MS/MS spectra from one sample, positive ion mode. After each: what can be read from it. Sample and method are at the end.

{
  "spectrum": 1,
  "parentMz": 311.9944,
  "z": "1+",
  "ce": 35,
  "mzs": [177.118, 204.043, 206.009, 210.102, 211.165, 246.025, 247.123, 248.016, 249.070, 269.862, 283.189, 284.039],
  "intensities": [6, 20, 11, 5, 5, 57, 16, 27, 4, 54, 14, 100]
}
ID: Likely inorganic or metal-containing ion. This scan alone may not settle the call. RT = 16 s

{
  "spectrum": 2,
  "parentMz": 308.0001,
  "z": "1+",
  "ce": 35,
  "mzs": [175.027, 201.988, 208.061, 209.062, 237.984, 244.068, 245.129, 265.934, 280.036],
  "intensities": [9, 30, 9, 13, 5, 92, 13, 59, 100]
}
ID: Likely inorganic or metal-containing ion. This scan alone may not settle the call. RT = 7 s

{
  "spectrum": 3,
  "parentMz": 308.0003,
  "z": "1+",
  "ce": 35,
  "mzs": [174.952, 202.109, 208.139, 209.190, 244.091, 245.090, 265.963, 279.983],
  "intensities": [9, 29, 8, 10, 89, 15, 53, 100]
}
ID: Likely inorganic or metal-containing ion. This scan alone may not settle the call. RT = 16 s

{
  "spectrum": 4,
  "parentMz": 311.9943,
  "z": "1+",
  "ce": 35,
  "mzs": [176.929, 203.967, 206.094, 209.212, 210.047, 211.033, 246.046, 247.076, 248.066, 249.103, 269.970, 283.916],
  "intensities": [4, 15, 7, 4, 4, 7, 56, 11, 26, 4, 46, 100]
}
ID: Likely inorganic or metal-containing ion. This scan alone may not settle the call. RT = 7 s

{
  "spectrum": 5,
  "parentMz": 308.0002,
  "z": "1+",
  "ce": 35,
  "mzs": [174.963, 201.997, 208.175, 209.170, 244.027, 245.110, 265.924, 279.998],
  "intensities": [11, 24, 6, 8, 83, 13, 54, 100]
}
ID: Likely inorganic or metal-containing ion. This scan alone may not settle the call. RT = 8 s

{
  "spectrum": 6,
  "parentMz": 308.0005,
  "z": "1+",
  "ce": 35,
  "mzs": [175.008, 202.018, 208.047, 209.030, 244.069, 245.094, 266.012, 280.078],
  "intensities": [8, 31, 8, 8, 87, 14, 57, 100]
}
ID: Likely inorganic or metal-containing ion. This scan alone may not settle the call. RT = 10 s

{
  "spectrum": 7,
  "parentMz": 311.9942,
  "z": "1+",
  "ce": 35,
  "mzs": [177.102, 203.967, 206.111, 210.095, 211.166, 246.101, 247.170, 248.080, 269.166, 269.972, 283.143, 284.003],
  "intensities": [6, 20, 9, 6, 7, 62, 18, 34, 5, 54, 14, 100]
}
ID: Likely inorganic or metal-containing ion. This scan alone may not settle the call. RT = 9 s

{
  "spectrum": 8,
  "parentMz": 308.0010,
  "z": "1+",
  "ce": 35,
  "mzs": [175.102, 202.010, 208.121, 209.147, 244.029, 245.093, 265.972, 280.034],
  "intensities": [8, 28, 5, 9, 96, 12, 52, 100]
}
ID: Likely inorganic or metal-containing ion. This scan alone may not settle the call. RT = 11 s

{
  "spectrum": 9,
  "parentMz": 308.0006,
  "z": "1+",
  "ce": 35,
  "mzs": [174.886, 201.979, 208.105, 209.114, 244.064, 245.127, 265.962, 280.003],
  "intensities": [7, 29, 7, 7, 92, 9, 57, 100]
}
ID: Likely inorganic or metal-containing ion. This scan alone may not settle the call. RT = 13 s

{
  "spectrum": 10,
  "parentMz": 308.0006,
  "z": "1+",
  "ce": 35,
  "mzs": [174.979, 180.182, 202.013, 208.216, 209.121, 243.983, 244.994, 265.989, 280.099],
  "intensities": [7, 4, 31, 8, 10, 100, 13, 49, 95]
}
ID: Likely inorganic or metal-containing ion. This scan alone may not settle the call. RT = 5 s

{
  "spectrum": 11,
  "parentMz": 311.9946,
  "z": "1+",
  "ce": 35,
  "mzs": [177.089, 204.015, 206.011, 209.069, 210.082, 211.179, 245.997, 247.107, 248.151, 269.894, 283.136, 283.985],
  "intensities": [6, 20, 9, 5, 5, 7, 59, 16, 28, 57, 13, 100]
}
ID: Likely inorganic or metal-containing ion. This scan alone may not settle the call. RT = 13 s

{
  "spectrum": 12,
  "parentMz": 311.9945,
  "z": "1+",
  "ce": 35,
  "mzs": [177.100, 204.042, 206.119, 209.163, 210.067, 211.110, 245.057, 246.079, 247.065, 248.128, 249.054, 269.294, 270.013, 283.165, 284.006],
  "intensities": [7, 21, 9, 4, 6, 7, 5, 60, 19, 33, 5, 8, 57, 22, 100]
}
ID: Likely inorganic or metal-containing ion. This scan alone may not settle the call. RT = 6 s

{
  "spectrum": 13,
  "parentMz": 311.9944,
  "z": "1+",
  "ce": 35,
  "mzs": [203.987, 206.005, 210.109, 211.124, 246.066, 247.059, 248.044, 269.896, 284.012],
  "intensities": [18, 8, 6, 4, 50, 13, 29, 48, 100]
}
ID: Likely inorganic or metal-containing ion. This scan alone may not settle the call. RT = 10 s

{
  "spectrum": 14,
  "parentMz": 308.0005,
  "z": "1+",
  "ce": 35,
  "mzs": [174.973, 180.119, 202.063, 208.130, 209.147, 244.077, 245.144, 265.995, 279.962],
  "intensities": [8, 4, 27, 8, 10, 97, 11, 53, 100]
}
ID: Likely inorganic or metal-containing ion. This scan alone may not settle the call. RT = 17 s

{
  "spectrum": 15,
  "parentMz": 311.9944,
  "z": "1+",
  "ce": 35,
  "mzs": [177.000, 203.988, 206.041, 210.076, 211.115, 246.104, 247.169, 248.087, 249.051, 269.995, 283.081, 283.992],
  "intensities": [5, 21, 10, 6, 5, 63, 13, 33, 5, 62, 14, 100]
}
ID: Likely inorganic or metal-containing ion. This scan alone may not settle the call. RT = 18 s

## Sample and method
Organism listed for the study: Brassica oleracea var. capitata
Acquired on: LTQ-FT (Thermo Fisher Scientific)
This injection: organism: Brassica oleracea var. capitata; tissue: leaf; cultivar: Kanroku
Study: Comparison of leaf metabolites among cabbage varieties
